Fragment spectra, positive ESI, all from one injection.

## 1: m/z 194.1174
58.0655 / 21% C3H8N+ loss of C8H8O2, 69.0701 / 2%, 71.9521 / 31%, 107.0492 / 3% C7H7O+ loss of C4H9NO, 111.9682 / 10%, 112.9666 / 5%, 112.9782 / 10%, 129.9787 / 6%, 130.9793 / 2%, 130.9889 / 12%, 135.0440 / 61% C8H7O2+ loss of C3H9N, 148.9770 / 2%, 174.1562 / 1%, 194.1174 / 100% C11H16NO2+ (precursor)
Assignment: Likely formula C11H16NO2 ([M]+, ion C11H16NO2+). Eluted at 3.9 min.
Candidates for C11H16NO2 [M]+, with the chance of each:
(4-carboxyphenyl)methyl-trimethylazanium, C[N+](C)(C)Cc1ccc(C(=O)O)cc1: 0.48
(3-carboxyphenyl)methyl-trimethylazanium, C[N+](C)(C)Cc1cccc(C(=O)O)c1: 0.03
other: 0.49

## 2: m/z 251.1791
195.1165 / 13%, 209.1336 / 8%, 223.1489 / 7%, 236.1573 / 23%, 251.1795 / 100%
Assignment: Ion formula probably C19H23+. A better scan would help confirm this. Eluted at 3.7 min.

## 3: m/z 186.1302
88.0215 / 46% C3H6NS+ loss of C7H14, 94.9417 / 11%, 186.1269 / 100%
Assignment: Likely formula C10H19NS ([M+H]+, ion C10H20NS+). A better scan would help confirm this. Eluted at 3.9 min.
Candidates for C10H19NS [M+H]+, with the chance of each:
2-(2-methylhexan-2-yl)-4,5-dihydro-1,3-thiazole, CCCCC(C)(C)C1=NCCS1: 0.04
2-(2,2-dimethylpentyl)-4,5-dihydro-1,3-thiazole, CCCC(C)(C)CC1=NCCS1: 0.04
4-hex-1-enylthiomorpholine, CCCCC=CN1CCSCC1: 0.03
other: 0.89

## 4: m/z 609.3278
124.0761 / 9% C7H10NO+, 140.0688 / 7%, 180.1019 / 100% C10H14NO2+, 181.1048 / 13%, 303.1693 / 37% C17H23N2O3+, 304.1731 / 6%
Assignment: Ion formula probably C33H45N4O7+. Likely class: Tetrapyrroles and derivatives. Eluted at 4.2 min.

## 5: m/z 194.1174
58.0655 / 19% C3H8N+ loss of C8H8O2, 71.9521 / 32%, 107.0492 / 2%, 111.9680 / 10%, 112.9666 / 7%, 112.9779 / 9%, 129.9790 / 6%, 130.9888 / 9%, 135.0440 / 67% C8H7O2+ loss of C3H9N, 188.9726 / 1%, 194.1173 / 100% C11H16NO2+ (precursor)
Assignment: Likely formula C11H16NO2 ([M]+, ion C11H16NO2+). Eluted at 4.3 min.
Candidates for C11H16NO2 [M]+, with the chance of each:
(4-carboxyphenyl)methyl-trimethylazanium, C[N+](C)(C)Cc1ccc(C(=O)O)cc1: 0.48
(3-carboxyphenyl)methyl-trimethylazanium, C[N+](C)(C)Cc1cccc(C(=O)O)c1: 0.03
other: 0.49

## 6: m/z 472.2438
124.0758 / 4%, 168.0661 / 5% C8H10NO3+, 180.1017 / 100% C10H14NO2+, 181.1055 / 4%, 303.1688 / 21%, 304.1734 / 2%, 347.1595 / 25% C18H23N2O5+ loss of C7H11NO
Assignment: Ion formula probably C25H34N3O6+. Another ion of the same compound would help confirm this. Eluted at 3.8 min.

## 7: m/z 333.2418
107.0853 / 7% C8H11+, 121.1012 / 6% C9H13+, 131.0854 / 5% C10H11+, 133.1012 / 5% C10H13+, 135.1168 / 7% C10H15+ loss of C11H18O3, 145.1008 / 5% C11H13+ loss of C10H20O3, 147.1166 / 6% C11H15+ loss of C10H18O3, 159.1166 / 7% C12H15+ loss of C9H18O3, 161.1325 / 5% C12H17+ loss of C9H16O3, 267.2103 / 6% C20H27+ loss of CH6O3, 285.2207 / 12% C20H29O+ loss of CH4O2, 297.2209 / 9% C21H29O+ loss of 2 H2O, 315.2309 / 6% C21H31O2+ loss of H2O, 333.2420 / 100% C21H33O3+ (precursor)
Assignment: Tentatively Alfaxalone, CC(=O)C1CCC2C3CCC4CC(O)CCC4(C)C3C(=O)CC12C or a related isomer (C21H32O3, [M+H]+). Likely class: Steroids and steroid derivatives. Eluted at 3.9 min.
Candidates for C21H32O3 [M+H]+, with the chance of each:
Alfaxalone, CC(=O)C1CCC2C3CCC4CC(O)CCC4(C)C3C(=O)CC12C: 0.47
CC(=O)C1CCC2C3CCC4CC(O)CCC4(C)C3C3OC3C12C: 0.06
other: 0.47

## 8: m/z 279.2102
81.0697 / 3% C6H9+ loss of C15H18, 95.0854 / 3% C7H11+ loss of C14H16, 133.1008 / 2% C10H13+ loss of C11H14, 155.0853 / 3% C12H11+ loss of C9H16, 157.1015 / 3% C12H13+ loss of C9H14, 171.1170 / 18% C13H15+ loss of C8H12, 173.1321 / 2% C13H17+ loss of C8H10, 183.1165 / 2% C14H15+ loss of C7H12, 195.1161 / 2% C15H15+ loss of C6H12, 197.1325 / 8% C15H17+ loss of C6H10, 209.1322 / 9% C16H17+ loss of C5H10, 223.1486 / 18% C17H19+ loss of C4H8, 237.1642 / 2% C18H21+ loss of C3H6, 279.2101 / 100% C21H27+ (precursor)
Assignment: Ion formula probably C21H27+. Eluted at 4.0 min.

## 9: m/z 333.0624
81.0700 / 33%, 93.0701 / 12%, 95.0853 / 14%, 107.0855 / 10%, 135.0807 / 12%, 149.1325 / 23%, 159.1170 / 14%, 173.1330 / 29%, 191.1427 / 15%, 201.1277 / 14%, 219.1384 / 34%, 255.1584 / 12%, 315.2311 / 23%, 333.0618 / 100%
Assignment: Ion formula C12H14N4NaO4S+; adduct and structure open. Another ion of the same compound would help confirm this. Eluted at 3.8 min.

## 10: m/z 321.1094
55.9948 / 2%, 93.8875 / 2%, 121.1012 / 2% C9H13+, 128.9473 / 2%, 169.1011 / 5% C13H13+ loss of C5H5NaO4, 213.1279 / 10% C15H17O+ loss of C3HNaO3, 239.1437 / 3%, 277.1952 / 3%, 321.1093 / 100% C18H18NaO4+ (precursor)
Assignment: Likely Enterolactone, O=C1OCC(Cc2cccc(O)c2)C1Cc1cccc(O)c1 (C18H18O4, [M+Na]+). Likely class: Furanoid lignans. Another ion of the same compound would help confirm this. Eluted at 4.3 min.

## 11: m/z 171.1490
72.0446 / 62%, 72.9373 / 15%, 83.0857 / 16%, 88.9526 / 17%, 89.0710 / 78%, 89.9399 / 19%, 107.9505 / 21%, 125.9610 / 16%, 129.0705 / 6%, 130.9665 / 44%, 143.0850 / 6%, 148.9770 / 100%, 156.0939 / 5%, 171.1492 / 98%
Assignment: Ion formula probably C9H19N2O+. Eluted at 4.2 min.

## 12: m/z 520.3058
119.1222 / 4%, 137.1589 / 4%, 148.0045 / 4% C2H7NNaO3S+, 456.3085 / 27% C26H43NNaO4+ loss of CH4OS, 520.3060 / 100% C27H47NNaO5S+ (precursor)
Assignment: Ion formula probably C27H47NNaO5S+. Eluted at 4.4 min.
Candidates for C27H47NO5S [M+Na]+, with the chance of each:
CC1CCC2(C)C(C1)CC(O)C1C2CCC2(C)C(C(C)CCC(=O)NCCS(=O)(=O)O)CCC12: 0.12
CC(CCCC(=O)NCCS(=O)(=O)O)C1CCC2C3CCC4CC(O)CCC4(C)C3CCC12C (in silico): 0.07
CC(CCC(=O)NCCS(=O)(=O)O)C1CCC2C3CC(C)C4CC(O)CCC4(C)C3CCC12C: 0.05
CC(CCC(=O)NCCS(=O)(=O)O)C1CCC2C1(C)CCC1C3(C)CCCCC3CC(O)C12C: 0.04
other: 0.72

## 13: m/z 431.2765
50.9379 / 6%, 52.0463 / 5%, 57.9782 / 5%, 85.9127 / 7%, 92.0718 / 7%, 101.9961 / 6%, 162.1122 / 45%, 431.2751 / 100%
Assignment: Ion formula probably C24H40NaO5+. A better scan would help confirm this. Eluted at 4.2 min.

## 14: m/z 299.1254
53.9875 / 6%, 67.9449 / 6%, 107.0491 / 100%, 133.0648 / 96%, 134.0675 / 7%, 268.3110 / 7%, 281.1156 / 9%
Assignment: Candidate ion formulas, none certain: C11H24O7P+, score 0.70; C16H20NaO4+, score 0.18. If right, neutral C11H23O7P, [M+H]+. Under C11H24O7P+: fragment formulas: 281.1156 C11H22O6P+, 133.0648 C9H9O+, 107.0491 C7H7O+. Eluted at 3.6 min.

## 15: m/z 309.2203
147.1147 / 8%, 159.1176 / 11% C12H15+ loss of C10H14O, 185.1327 / 9% C14H17+ loss of C8H12O, 213.1646 / 10% C16H21+ loss of C6H8O, 235.1488 / 8% C18H19+ loss of C4H10O, 251.1791 / 12% C19H23+ loss of C3H6O, 263.0822 / 17%, 291.2103 / 29% C22H27+ loss of H2O, 309.2215 / 100% C22H29O+ (precursor)
Assignment: Ion formula probably C22H29O+. Eluted at 4.0 min.

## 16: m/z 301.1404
57.9263 / 2%, 81.0699 / 6% C6H9+, 107.0856 / 5% C8H11+ loss of C8H11NaO4, 133.0650 / 6% C9H9O+ loss of C7H13NaO3, 133.1007 / 3% C10H13+ loss of C6H9NaO4, 135.1161 / 2% C10H15+ loss of C6H7NaO4, 149.1326 / 3% C11H17+ loss of C5H5NaO4, 173.1328 / 4% C13H17+ loss of C3H5NaO4, 175.1479 / 5% C13H19+ loss of C3H3NaO4, 189.1631 / 6% C14H21+ loss of C2HNaO4, 201.1632 / 4%, 283.2417 / 21%, 301.1404 / 100% C16H22NaO4+ (precursor)
Assignment: Ion formula probably C16H22NaO4+. A better scan would help confirm this. Eluted at 4.3 min.

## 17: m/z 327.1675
105.0699 / 2%, 133.1019 / 1%, 146.0576 / 2%, 147.0143 / 1%, 147.0652 / 6%, 157.1014 / 2%, 202.0838 / 66% C10H13NNaO2+ loss of C7H11NO, 203.0868 / 2%, 253.1949 / 7%, 327.1675 / 100% C17H24N2NaO3+ (precursor)
Assignment: Ion formula probably C17H24N2NaO3+. Eluted at 3.9 min.

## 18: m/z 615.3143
146.0578 / 11% C7H9NNaO+, 148.0733 / 35% C7H11NNaO+, 190.0838 / 36% C9H13NNaO2+, 202.0838 / 100% C10H13NNaO2+, 313.1520 / 31% C16H22N2NaO3+, 315.1675 / 18%, 322.1639 / 11% C17H24NO5+, 325.1528 / 20% C17H22N2NaO3+, 365.1471 / 24% C19H22N2NaO4+, 366.1530 / 39% C16H22N4O6+•, 367.1562 / 12%, 490.2279 / 20%, 491.2395 / 11% C28H36NaO6+ loss of C5H8N4, 615.3160 / 30% C33H44N4NaO6+ (precursor)
Assignment: Tentatively Urobilinogen, CCC1=C(C)C(Cc2[nH]c(Cc3[nH]c(CC4NC(=O)C(C)=C4CC)c(C)c3CCC(=O)O)c(CCC(=O)O)c2C)NC1=O (C33H44N4O6, [M+Na]+). Eluted at 3.9 min.
Candidates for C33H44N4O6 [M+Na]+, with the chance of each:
Urobilinogen, CCC1=C(C)C(Cc2[nH]c(Cc3[nH]c(CC4NC(=O)C(C)=C4CC)c(C)c3CCC(=O)O)c(CCC(=O)O)c2C)NC1=O: 0.63
CCC1=C(C)C(Cc2[nH]c(Cc3[nH]c(CC4NC(=O)C(CC)=C4C)c(C)c3CCC(=O)O)c(CCC(=O)O)c2C)NC1=O: 0.04
other: 0.33

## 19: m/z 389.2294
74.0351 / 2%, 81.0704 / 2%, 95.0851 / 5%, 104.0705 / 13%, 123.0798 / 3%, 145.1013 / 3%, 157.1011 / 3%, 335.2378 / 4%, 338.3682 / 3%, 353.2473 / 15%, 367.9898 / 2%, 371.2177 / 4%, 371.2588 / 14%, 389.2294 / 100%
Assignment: Ion formula probably C21H34NaO5+. A better scan would help confirm this. Eluted at 3.7 min.

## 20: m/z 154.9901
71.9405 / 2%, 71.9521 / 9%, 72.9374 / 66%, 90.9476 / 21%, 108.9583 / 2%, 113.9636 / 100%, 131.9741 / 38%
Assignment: Likely inorganic or metal-containing ion. Eluted at 4.0 min.

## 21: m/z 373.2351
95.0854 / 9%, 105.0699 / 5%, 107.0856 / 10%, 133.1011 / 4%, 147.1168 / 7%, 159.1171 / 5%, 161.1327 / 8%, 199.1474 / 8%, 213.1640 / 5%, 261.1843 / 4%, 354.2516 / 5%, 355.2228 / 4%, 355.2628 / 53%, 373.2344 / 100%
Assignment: Ion formula probably C21H34NaO4+. Eluted at 4.3 min.

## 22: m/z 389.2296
95.0857 / 16% C7H11+, 105.0700 / 6% C8H9+, 133.1017 / 8% C10H13+, 145.1014 / 6% C11H13+, 147.1169 / 6% C11H15+, 149.1321 / 5% C11H17+, 157.1026 / 6%, 159.1172 / 8% C12H15+, 171.1169 / 6% C13H15+, 201.1642 / 8% C15H21+ loss of C6H13NaO5, 335.2336 / 7%, 353.2481 / 23%, 371.2583 / 20%, 389.2294 / 100% C21H34NaO5+ (precursor)
Assignment: Ion formula probably C21H34NaO5+. Eluted at 4.0 min.

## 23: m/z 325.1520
146.0576 / 15% C7H9NNaO+ loss of C10H13NO2, 184.0728 / 2%, 202.0836 / 100% C10H13NNaO2+ loss of C7H9NO, 203.0866 / 3%, 281.1606 / 2%, 325.1503 / 14% C17H22N2NaO3+ (precursor)
Assignment: Likely formula C17H22N2O3 ([M+Na]+, ion C17H22N2NaO3+). Eluted at 3.5 min.

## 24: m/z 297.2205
81.0700 / 9% C6H9+, 85.0649 / 6% C5H9O+, 95.0855 / 8% C7H11+, 105.0697 / 6% C8H9+ loss of C13H20O, 133.1010 / 7% C10H13+ loss of C11H16O, 145.1010 / 6% C11H13+ loss of C10H16O, 159.1165 / 7% C12H15+ loss of C9H14O, 161.1325 / 7% C12H17+ loss of C9H12O, 173.0962 / 15% C12H13O+ loss of C9H16, 197.1321 / 8% C15H17+ loss of C6H12O, 223.1481 / 8% C17H19+ loss of C4H10O, 232.9280 / 18%, 279.2105 / 17% C21H27+ loss of H2O, 297.2211 / 100% C21H29O+ (precursor)
Assignment: Ion formula probably C21H29O+. Eluted at 4.3 min.
Candidates, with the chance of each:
CC(=O)C1CCC2C3=CC=C4C=CCCC4(C)C3CCC12C as [M+H]+: 0.22
7-Dehydropregnenolone, CC(=O)C1CCC2C3=CC=C4CC(O)CCC4(C)C3CCC12C as [M+H-H2O]+: 0.22
Alfaxalone, CC(=O)C1CCC2C3CCC4CC(O)CCC4(C)C3C(=O)CC12C as [M+H-2H2O]+: 0.05
C#CC1=CCC2C3CC=C4CC(O)CCC4(C)C3CC(C)C12 as [M+H]+: 0.04
other: 0.47

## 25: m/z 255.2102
105.0703 / 5% C8H9+ loss of C11H18, 107.0855 / 6% C8H11+ loss of C11H16, 121.1011 / 4% C9H13+ loss of C10H14, 131.0834 / 4%, 145.1004 / 14% C11H13+ loss of C8H14, 159.1171 / 10% C12H15+ loss of C7H12, 173.1326 / 8% C13H17+ loss of C6H10, 185.1337 / 7%, 247.0403 / 4%, 255.2100 / 100% C19H27+ (precursor)
Assignment: Likely Androsterone, CC12CCC3C(CCC4CC(O)CCC43C)C1CCC2=O or a close isomer (C19H30O2, [M+H-2H2O]+). Likely class: Steroids and steroid derivatives. Eluted at 3.9 min.
Candidates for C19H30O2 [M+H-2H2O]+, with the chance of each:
Androsterone, CC12CCC3C(CCC4CC(O)CCC43C)C1CCC2=O: 0.48
3-Hydroxyandrostan-16-one, CC12CCC3C(CCC4CC(O)CCC43C)C1CC(=O)C2: 0.04
other: 0.48

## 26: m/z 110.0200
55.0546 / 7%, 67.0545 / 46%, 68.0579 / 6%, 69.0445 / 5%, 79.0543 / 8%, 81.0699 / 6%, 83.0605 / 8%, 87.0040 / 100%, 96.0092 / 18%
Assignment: No annotation. Eluted at 3.7 min.

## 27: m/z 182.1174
118.9672 / 8%, 122.0963 / 100% C8H12N+ loss of C2H4O2, 123.0998 / 7%, 140.0682 / 10%, 140.9509 / 6%, 164.1064 / 12% C10H14NO+ loss of H2O, 182.1178 / 36% C10H16NO2+ (precursor)
Assignment: Likely formula C10H15NO2 ([M+H]+, ion C10H16NO2+). A better scan would help confirm this. Eluted at 4.1 min.

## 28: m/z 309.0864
206.0835 / 3%, 263.0811 / 100% C16H11N2O2+ loss of CH2O2, 264.0838 / 9%, 281.0914 / 38% C16H13N2O3+ loss of CO, 309.0863 / 81% C17H13N2O4+ (precursor)
Assignment: Likely Flazin, O=C(O)c1cc2c([nH]c3ccccc32)c(-c2ccc(CO)o2)n1 (C17H12N2O4, [M+H]+). Eluted at 3.8 min.
Candidates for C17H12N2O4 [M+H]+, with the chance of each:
Flazin, O=C(O)c1cc2c([nH]c3ccccc32)c(-c2ccc(CO)o2)n1: 0.74
other: 0.26

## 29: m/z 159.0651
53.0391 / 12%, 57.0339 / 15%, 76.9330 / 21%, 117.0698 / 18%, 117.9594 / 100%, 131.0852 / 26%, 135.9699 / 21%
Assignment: Likely inorganic or metal-containing ion. A better scan would help confirm this. Eluted at 3.8 min.

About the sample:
Organism: Rattus norvegicus
MS platform: Q Exactive
Sample: material: cecum; method: C18 reverse phase, positive mode, Q Exactive; setting: site MI; extract: 50% MeOH
Title: CMI - SEED - Cecum Metabolomics
